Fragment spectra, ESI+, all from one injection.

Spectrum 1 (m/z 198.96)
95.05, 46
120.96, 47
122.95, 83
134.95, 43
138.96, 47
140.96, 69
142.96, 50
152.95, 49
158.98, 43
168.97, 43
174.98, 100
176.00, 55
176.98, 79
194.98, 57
Likely inorganic or metal-containing ion. (p = 0.65). Eluted at 64 s.

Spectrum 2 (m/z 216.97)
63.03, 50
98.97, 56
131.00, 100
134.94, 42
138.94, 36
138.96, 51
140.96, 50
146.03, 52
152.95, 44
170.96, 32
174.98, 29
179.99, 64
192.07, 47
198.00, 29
Likely inorganic or metal-containing ion. (p = 0.65). Eluted at 82 s.

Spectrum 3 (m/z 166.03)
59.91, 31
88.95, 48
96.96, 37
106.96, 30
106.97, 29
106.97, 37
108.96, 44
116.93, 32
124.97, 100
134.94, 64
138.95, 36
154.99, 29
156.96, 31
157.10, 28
Likely inorganic or metal-containing ion. (p = 0.65). Eluted at 141 s.

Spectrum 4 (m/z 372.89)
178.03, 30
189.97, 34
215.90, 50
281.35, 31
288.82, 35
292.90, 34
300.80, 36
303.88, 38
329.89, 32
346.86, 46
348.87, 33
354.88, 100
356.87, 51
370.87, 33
Likely inorganic or metal-containing ion. (p = 0.65). Eluted at 142 s.

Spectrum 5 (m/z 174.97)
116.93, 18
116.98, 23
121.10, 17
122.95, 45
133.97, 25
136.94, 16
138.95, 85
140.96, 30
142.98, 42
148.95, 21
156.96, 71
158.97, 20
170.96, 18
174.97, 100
Likely inorganic or metal-containing ion. (p = 0.65). Eluted at 151 s.

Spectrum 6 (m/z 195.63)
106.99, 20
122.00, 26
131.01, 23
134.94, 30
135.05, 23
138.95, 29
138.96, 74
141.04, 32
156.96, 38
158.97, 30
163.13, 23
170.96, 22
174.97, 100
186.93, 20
Likely inorganic or metal-containing ion. (p = 0.65). Eluted at 188 s.

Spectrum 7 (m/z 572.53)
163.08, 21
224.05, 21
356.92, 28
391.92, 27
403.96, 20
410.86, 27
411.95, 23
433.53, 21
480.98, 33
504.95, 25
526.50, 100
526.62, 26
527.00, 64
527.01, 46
Likely inorganic or metal-containing ion. (p = 0.65). Eluted at 192 s.

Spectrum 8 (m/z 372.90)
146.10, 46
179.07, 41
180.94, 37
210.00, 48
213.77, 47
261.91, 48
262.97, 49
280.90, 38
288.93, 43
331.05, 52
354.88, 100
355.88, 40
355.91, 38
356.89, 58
Likely inorganic or metal-containing ion. (p = 0.65). Eluted at 196 s.

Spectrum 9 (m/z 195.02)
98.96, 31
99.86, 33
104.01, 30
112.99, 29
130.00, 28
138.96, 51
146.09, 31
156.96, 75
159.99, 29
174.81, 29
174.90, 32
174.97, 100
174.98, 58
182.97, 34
Likely inorganic or metal-containing ion. (p = 0.65). Eluted at 208 s.

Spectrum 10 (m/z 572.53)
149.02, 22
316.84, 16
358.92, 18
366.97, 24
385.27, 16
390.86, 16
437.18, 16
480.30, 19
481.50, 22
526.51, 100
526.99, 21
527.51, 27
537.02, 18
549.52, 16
Likely inorganic or metal-containing ion. (p = 0.65). Eluted at 226 s.

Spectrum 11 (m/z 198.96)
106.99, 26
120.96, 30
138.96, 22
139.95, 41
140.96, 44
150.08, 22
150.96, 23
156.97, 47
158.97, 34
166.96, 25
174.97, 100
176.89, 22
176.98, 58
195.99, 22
Likely inorganic or metal-containing ion. (p = 0.65). Eluted at 231 s.

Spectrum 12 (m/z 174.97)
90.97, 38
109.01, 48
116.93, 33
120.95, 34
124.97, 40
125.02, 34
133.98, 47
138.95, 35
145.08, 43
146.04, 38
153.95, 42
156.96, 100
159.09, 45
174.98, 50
Likely inorganic or metal-containing ion. (p = 0.65). Eluted at 329 s.

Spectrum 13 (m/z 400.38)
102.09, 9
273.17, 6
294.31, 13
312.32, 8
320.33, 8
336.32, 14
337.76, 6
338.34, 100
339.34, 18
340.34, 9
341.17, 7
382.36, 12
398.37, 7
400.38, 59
Tentative composition C24H50NO3+. (p = 0.65). Eluted at 355 s.

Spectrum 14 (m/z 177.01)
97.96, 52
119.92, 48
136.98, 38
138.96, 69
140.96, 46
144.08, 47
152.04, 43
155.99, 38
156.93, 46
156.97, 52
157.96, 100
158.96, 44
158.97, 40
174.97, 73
Likely inorganic or metal-containing ion. (p = 0.65). Eluted at 358 s.

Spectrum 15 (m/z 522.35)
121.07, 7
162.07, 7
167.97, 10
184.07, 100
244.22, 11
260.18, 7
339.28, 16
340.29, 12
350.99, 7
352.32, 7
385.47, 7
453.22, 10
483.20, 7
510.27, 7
Tentative composition C26H53NO7P+. (p = 0.57). Eluted at 370 s.

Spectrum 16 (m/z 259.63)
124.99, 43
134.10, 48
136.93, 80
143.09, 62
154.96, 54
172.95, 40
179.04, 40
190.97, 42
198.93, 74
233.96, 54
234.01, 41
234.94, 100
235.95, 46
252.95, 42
Likely inorganic or metal-containing ion. (p = 0.65). Eluted at 377 s.

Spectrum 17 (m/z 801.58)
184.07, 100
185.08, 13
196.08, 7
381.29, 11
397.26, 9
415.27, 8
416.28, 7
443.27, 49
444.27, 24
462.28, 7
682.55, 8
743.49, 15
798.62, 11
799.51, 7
Tentative composition C43H82N2O9P+. Eluted at 503 s.

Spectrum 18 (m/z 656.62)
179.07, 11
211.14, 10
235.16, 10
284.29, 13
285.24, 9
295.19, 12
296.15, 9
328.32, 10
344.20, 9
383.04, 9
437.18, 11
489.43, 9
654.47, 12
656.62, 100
A weak lead: Cer 40:0;O4, C40H81NO5, [M+H]+. Eluted at 610 s.

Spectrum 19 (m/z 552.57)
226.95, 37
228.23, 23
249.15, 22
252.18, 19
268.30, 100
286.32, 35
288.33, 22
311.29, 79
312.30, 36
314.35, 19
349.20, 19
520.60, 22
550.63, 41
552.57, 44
Tentative composition C36H74NO2+. Eluted at 642 s.

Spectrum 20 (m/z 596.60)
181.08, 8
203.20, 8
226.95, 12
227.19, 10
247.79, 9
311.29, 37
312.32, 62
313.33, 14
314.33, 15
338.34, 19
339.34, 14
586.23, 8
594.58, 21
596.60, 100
Tentative composition C38H78NO3+. Eluted at 646 s.

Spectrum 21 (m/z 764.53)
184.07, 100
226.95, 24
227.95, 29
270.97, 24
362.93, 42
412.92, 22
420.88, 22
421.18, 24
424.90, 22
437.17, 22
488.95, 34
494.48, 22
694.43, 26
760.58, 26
Tentative composition C43H75NO8P+. Eluted at 711 s.

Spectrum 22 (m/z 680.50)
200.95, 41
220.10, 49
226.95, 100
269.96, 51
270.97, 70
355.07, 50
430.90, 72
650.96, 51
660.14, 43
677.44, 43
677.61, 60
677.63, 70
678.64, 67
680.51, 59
Likely inorganic or metal-containing ion. (p = 0.65). Eluted at 717 s.

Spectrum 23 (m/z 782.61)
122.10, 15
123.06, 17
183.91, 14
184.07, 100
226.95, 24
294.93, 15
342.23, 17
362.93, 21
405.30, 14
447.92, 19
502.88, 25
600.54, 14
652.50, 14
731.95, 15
Tentative composition C45H85NO7P+. Eluted at 734 s.

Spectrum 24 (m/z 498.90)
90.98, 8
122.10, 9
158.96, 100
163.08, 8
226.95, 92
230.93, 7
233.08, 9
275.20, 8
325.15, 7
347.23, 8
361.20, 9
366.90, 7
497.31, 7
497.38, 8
Likely inorganic or metal-containing ion. A better scan would help confirm this. (p = 0.69). Eluted at 746 s.

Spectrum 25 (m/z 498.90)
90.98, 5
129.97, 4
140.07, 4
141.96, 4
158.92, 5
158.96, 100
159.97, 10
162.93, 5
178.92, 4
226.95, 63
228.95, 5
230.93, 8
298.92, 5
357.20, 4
Likely inorganic or metal-containing ion. (p = 0.80). Eluted at 792 s.

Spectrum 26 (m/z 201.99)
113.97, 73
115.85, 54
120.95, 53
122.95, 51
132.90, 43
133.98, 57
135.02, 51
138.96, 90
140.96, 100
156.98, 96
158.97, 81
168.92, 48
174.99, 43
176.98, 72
Likely inorganic or metal-containing ion. (p = 0.65). Eluted at 814 s.

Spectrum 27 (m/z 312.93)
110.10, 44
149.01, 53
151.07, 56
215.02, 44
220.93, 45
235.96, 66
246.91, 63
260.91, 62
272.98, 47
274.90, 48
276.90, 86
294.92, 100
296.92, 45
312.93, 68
Likely inorganic or metal-containing ion. (p = 0.65). Eluted at 829 s.

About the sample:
Source given for the study: Bryozoan and Tunicates
Mass spectrometer: maXis
Preparation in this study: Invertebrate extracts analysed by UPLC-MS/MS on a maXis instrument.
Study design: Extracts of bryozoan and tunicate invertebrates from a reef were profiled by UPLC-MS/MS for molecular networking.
Method: UPLC-MS/MS, maXis
Material: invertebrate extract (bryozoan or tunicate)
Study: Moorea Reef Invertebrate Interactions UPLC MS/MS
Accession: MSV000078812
